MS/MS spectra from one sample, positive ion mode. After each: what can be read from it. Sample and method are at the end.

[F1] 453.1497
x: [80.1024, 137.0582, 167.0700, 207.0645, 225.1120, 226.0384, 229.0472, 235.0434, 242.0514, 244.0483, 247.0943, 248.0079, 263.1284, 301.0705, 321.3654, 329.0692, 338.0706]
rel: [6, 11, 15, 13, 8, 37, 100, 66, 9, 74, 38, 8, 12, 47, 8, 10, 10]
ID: No annotation. It comes off at 567 s.

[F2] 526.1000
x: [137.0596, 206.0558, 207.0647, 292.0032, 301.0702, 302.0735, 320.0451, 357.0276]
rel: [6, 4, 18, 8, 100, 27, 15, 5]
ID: Candidate ion formulas, none certain: C22H24NO12S+ (93% of fragment height). It comes off at 568 s.

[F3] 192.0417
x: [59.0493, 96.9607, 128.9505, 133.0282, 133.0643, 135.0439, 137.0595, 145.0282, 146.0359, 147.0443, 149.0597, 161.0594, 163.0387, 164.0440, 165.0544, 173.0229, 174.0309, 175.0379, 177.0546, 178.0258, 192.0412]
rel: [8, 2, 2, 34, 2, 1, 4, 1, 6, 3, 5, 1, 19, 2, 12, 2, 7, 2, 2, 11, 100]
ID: Neutral losses: H2O to 174.0309, CH2O2 to 146.0359. By mass alone: 59.0493 C3H7O+. It comes off at 568 s.

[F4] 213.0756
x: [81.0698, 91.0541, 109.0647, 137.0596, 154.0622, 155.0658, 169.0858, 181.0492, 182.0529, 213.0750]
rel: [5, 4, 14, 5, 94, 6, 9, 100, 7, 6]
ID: [M+H]+ of C10H12O5, probably Methyl syringate, COC(=O)c1cc(OC)c(O)c(OC)c1. Class: Benzene and substituted derivatives. It comes off at 570 s.
Peaks: 213.0750 precursor; 181.0492 C9H9O4+ (loss of CH4O); 169.0858 C9H13O3+ (loss of CO2); 154.0622 C8H10O3+•; 137.0596 C8H9O2+ (loss of C2H4O3); 109.0647 C7H9O+; 91.0541 C7H7+; 81.0698 C6H9+
Structure candidates for C10H12O5 [M+H]+, most likely first: Methyl syringate, COC(=O)c1cc(OC)c(O)c(OC)c1: 0.72; methyl 3,4-dihydroxy-5-methoxy-2-methylbenzoate, COC(=O)c1cc(OC)c(O)c(O)c1C: 0.04; other: 0.24

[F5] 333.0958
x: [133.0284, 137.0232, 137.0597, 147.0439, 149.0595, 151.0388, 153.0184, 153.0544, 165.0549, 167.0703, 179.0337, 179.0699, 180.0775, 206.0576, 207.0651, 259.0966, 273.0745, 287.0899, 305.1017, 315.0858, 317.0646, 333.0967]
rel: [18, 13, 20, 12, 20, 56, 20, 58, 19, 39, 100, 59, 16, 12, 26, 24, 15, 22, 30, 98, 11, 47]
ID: C17H17O7+; most likely C17H16O7 as [M+H]+. No structure assigned. This scan alone may not settle the call. It comes off at 573 s.
Peaks: 333.0967 precursor; 317.0646 C16H13O7+ (loss of CH4); 315.0858 C17H15O6+ (loss of H2O); 305.1017 C16H17O6+ (loss of CO); 287.0899 C16H15O5+ (loss of CH2O2); 273.0745 C15H13O5+ (loss of C2H4O2); 259.0966 C15H15O4+ (loss of C2H2O3); 207.0651 C11H11O4+; 206.0576 C11H10O4+•; 180.0775 C10H12O3+•; 179.0699 C10H11O3+; 179.0337 C9H7O4+; 167.0703 C9H11O3+; 165.0549 C9H9O3+; 153.0544 C8H9O3+; 153.0184 C7H5O4+; 151.0388 C8H7O3+; 149.0595 C9H9O2+; 147.0439 C9H7O2+; 137.0597 C8H9O2+; 137.0232 C7H5O3+; 133.0284 C8H5O2+

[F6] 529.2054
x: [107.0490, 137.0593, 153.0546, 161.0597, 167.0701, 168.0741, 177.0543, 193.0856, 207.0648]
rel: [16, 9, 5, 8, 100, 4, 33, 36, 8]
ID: Ion formula probably C28H33O10+. It comes off at 575 s.
Peaks: 207.0648 C11H11O4+; 193.0856 C11H13O3+; 177.0543 C10H9O3+; 167.0701 C9H11O3+; 161.0597 C10H9O2+; 153.0546 C8H9O3+; 137.0593 C8H9O2+; 107.0490 C7H7O+

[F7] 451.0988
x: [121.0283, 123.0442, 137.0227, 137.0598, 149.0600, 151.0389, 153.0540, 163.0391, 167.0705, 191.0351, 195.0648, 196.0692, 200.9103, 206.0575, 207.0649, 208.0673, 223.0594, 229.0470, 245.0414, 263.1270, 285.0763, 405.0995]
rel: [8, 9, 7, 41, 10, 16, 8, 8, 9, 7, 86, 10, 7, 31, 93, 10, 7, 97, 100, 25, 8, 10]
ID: Candidate ion formulas, none certain: C20H23N2O6S2+ (97% of fragment height). It comes off at 575 s.

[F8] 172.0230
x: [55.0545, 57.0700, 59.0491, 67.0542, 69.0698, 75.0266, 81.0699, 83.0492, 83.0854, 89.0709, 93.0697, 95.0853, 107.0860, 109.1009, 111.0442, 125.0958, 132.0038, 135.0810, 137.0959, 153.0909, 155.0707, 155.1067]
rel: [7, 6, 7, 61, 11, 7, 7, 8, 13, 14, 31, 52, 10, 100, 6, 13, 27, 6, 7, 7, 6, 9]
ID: No annotation. It comes off at 576 s.

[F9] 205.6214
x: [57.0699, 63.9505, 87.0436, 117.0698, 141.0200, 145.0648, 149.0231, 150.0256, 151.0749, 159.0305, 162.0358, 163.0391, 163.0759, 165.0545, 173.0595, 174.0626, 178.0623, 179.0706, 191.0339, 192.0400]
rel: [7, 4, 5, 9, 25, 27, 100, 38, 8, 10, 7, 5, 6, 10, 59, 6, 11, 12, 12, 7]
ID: No annotation. It comes off at 579 s.

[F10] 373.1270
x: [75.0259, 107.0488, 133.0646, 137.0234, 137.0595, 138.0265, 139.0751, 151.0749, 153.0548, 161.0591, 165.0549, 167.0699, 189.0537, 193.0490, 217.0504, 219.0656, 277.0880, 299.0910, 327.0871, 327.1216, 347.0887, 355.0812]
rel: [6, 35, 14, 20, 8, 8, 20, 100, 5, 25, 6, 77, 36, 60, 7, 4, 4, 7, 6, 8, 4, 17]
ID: Ion formula probably C20H21O7+. It comes off at 579 s.
Peaks: 327.1216 C19H19O5+ (loss of CH2O2); 327.0871 C18H15O6+ (loss of C2H6O); 299.0910 C17H15O5+ (loss of C3H6O2); 219.0656 C12H11O4+; 217.0504 C12H9O4+; 193.0490 C10H9O4+; 189.0537 C11H9O3+; 167.0699 C9H11O3+; 165.0549 C9H9O3+; 161.0591 C10H9O2+; 153.0548 C8H9O3+; 151.0749 C9H11O2+; 139.0751 C8H11O2+; 137.0595 C8H9O2+; 137.0234 C7H5O3+; 133.0646 C9H9O+; 107.0488 C7H7O+

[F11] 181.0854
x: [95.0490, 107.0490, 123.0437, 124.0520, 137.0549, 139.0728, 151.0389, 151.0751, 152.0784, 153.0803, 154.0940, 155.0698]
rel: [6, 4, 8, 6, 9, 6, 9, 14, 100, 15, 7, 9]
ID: C10H13O3+; most likely C10H12O3 as [M+H]+. No structure assigned. Much of the strong signal is not assigned to this ion. It comes off at 580 s.

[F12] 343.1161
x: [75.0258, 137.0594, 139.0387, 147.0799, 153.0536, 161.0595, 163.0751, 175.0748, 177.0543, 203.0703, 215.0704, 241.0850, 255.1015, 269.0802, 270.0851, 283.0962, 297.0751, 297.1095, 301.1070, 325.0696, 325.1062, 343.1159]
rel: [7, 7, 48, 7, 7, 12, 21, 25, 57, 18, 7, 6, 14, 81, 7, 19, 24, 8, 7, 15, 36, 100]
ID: C19H19O6+; most likely C19H18O6 as [M+H]+. No structure assigned. It comes off at 580 s.
Peaks: 343.1159 precursor; 325.1062 C19H17O5+ (loss of H2O); 301.1070 C17H17O5+ (loss of C2H2O); 297.0751 C17H13O5+ (loss of C2H6O); 283.0962 C17H15O4+ (loss of C2H4O2); 269.0802 C16H13O4+ (loss of C3H6O2); 255.1015 C16H15O3+ (loss of C3H4O3); 241.0850 C15H13O3+; 215.0704 C13H11O3+; 203.0703 C12H11O3+; 177.0543 C10H9O3+; 175.0748 C11H11O2+; 163.0751 C10H11O2+; 161.0595 C10H9O2+; 153.0536 C8H9O3+; 147.0799 C10H11O+; 139.0387 C7H7O3+; 137.0594 C8H9O2+

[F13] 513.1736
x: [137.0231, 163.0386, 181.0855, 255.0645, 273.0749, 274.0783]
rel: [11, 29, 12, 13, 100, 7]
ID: Candidate ion formulas, none certain: C27H29O10+ (92% of fragment height); C25H30NaO10+ (92% of fragment height). It comes off at 580 s.

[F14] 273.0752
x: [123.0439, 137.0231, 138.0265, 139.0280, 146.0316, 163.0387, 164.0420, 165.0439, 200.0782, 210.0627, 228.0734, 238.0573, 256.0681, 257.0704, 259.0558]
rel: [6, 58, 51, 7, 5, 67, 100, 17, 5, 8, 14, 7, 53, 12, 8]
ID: C15H13O5+; most likely C15H12O5 as [M+H]+. No structure assigned. Much of the strong signal is not assigned to this ion. It comes off at 580 s.

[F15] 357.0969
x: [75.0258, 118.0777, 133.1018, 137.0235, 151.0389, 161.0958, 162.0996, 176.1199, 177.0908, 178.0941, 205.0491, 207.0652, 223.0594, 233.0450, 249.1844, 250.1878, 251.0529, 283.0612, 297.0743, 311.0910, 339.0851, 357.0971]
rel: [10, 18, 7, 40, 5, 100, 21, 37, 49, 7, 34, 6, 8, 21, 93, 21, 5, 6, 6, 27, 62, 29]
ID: C19H17O7+; most likely C19H16O7 as [M+H]+. No structure assigned. It comes off at 582 s.
Peaks: 357.0971 precursor; 339.0851 C19H15O6+ (loss of H2O); 311.0910 C18H15O5+ (loss of CH2O2); 297.0743 C17H13O5+ (loss of C2H4O2); 283.0612 C16H11O5+ (loss of C3H6O2); 233.0450 C12H9O5+; 223.0594 C11H11O5+; 207.0652 C11H11O4+; 205.0491 C11H9O4+; 177.0908 C11H13O2+; 161.0958 C11H13O+; 151.0389 C8H7O3+; 137.0235 C7H5O3+; 118.0777 C9H10+•

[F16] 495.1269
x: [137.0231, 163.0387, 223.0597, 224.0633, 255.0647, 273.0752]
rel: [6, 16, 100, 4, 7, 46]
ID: Candidate ion formulas, none certain: C21H23N2O12+ (100% of fragment height). It comes off at 582 s.

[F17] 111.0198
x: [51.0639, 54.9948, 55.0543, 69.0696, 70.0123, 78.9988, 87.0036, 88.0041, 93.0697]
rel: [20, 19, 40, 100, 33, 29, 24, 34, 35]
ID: Not annotated. It comes off at 583 s.

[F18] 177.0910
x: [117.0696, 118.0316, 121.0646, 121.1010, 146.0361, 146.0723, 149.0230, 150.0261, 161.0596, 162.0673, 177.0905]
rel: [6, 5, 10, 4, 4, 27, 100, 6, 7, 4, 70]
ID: Ion formula probably C11H13O2+. This spectrum alone may not be enough to confirm it. It comes off at 583 s.

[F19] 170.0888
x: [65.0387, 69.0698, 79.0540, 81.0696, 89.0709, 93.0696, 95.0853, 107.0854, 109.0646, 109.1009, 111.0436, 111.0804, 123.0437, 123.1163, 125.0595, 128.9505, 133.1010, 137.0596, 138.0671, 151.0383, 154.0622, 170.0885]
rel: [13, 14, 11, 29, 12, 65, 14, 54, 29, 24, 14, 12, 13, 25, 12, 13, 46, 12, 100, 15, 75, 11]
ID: C9H13O3+; most likely C9H12O3 as [M+H]+. No structure assigned. The selected precursor is its M+1 isotope peak. It comes off at 584 s.

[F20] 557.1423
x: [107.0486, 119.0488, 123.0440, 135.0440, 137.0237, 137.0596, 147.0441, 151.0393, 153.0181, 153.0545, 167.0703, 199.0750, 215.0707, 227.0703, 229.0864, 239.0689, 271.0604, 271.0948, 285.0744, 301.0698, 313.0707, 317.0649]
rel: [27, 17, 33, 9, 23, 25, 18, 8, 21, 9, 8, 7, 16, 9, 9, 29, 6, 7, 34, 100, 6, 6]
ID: Ion formula probably C31H25O10+. It comes off at 585 s.
Peaks: 317.0649 C16H13O7+; 313.0707 C17H13O6+; 301.0698 C16H13O6+; 285.0744 C16H13O5+; 271.0948 C16H15O4+; 271.0604 C15H11O5+; 239.0689 C15H11O3+; 229.0864 C14H13O3+; 227.0703 C14H11O3+; 215.0707 C13H11O3+; 199.0750 C13H11O2+; 167.0703 C9H11O3+; 153.0545 C8H9O3+; 153.0181 C7H5O4+; 151.0393 C8H7O3+; 147.0441 C9H7O2+; 137.0596 C8H9O2+; 137.0237 C7H5O3+; 135.0440 C8H7O2+; 123.0440 C7H7O2+; 119.0488 C8H7O+; 107.0486 C7H7O+

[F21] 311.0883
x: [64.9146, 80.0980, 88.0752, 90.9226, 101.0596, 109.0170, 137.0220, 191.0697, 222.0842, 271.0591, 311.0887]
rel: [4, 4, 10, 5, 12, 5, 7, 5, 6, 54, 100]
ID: Ion formula probably C16H16NaO5+. It comes off at 585 s.

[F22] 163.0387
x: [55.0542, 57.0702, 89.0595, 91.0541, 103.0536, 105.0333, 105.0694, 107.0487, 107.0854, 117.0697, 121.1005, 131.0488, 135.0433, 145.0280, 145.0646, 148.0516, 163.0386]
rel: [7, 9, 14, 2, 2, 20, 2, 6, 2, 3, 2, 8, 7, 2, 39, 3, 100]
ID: Ion formula probably C9H7O3+. This spectrum alone may not be enough to confirm it. It comes off at 585 s.

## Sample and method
The study covers: Aspergillaceae sp., Meruliaceae sp.
Mass spectrometer: Q Exactive Plus
This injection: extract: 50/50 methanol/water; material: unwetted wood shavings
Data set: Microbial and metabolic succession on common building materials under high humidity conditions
